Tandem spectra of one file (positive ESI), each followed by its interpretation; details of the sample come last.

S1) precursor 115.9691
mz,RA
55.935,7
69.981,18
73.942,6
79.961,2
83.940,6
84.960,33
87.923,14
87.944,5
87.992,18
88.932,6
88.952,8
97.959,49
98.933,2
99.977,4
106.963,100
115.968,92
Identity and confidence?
Reads as inorganic or metal-containing ion. Confidence 0.80. It comes off at 23.3 min.

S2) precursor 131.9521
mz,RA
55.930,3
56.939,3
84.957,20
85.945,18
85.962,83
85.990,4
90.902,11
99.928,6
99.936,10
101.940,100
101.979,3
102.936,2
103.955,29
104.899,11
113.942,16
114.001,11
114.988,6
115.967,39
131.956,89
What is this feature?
Reads as inorganic or metal-containing ion. Confidence 0.80. It comes off at 23.3 min.

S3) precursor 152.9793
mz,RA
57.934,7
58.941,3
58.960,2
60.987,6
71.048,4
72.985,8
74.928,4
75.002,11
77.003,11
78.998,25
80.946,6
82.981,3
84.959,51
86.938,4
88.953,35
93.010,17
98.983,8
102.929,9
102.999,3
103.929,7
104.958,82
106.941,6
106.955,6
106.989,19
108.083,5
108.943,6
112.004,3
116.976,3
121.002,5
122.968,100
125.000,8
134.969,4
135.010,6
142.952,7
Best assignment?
Reads as inorganic or metal-containing ion. Confidence 0.80. It comes off at 23.3 min.

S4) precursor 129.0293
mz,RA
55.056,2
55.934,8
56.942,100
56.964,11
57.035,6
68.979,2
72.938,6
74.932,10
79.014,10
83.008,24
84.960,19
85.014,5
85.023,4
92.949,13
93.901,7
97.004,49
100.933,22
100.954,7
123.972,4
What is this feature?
Reads as inorganic or metal-containing ion. A better scan would help confirm this. Confidence 0.50. It comes off at 23.3 min.

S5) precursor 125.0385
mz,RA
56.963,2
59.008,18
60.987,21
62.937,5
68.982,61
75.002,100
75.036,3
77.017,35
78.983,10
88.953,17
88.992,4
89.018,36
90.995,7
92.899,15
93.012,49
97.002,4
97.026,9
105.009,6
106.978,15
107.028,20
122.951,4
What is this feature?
Probably not a sample metabolite as such: aluminium adduct ion, AlC2H10O4+. Confidence 0.68. It comes off at 23.3 min.

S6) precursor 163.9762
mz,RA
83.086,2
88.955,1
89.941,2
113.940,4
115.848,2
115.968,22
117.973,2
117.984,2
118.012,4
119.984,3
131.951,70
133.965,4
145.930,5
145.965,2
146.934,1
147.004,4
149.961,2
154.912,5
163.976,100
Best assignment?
Reads as inorganic or metal-containing ion. Confidence 0.80. It comes off at 23.3 min.

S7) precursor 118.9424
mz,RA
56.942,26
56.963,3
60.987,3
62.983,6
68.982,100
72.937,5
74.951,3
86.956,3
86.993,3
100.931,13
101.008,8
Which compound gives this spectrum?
Reads as inorganic or metal-containing ion. Confidence 0.80. It comes off at 23.4 min.

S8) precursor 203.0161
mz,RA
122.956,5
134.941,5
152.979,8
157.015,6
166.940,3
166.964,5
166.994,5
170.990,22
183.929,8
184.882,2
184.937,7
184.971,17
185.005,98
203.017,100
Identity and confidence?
Tentative formulas, best first: C5H8NaO7+ 0.75; C11H7O2S+ 0.10. If right, neutral C5H8O7, [M+Na]+. Under C5H8NaO7+: fragment formulas: 185.005 C5H6NaO6+, 170.990 C4H4NaO6+. Precursor loses H2O to 185.005, CH4O to 170.990. It comes off at 23.4 min.

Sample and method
Organism or sample type: Mus musculus
Mass spectrometer: 6545 Q-TOF LC/MS
Study design: Bronchoalveolar lavage fluid from mice with or without induced acute respiratory distress syndrome (ARDS) was profiled by untargeted metabolomics. ARDS mice were treated with engineered extracellular vesicles carrying IL10 or IL4, compared with LPS-only and sham groups and healthy controls.
Extract: chloroform-methanol-water (1:3:1)
Health: ARDS model
Latitude and longitude as deposited: 40.00 N, 83.02 W
Treatment: LPS ARDS plus IL4 engineered EVs
Material: bronchoalveolar lavage fluid
Title: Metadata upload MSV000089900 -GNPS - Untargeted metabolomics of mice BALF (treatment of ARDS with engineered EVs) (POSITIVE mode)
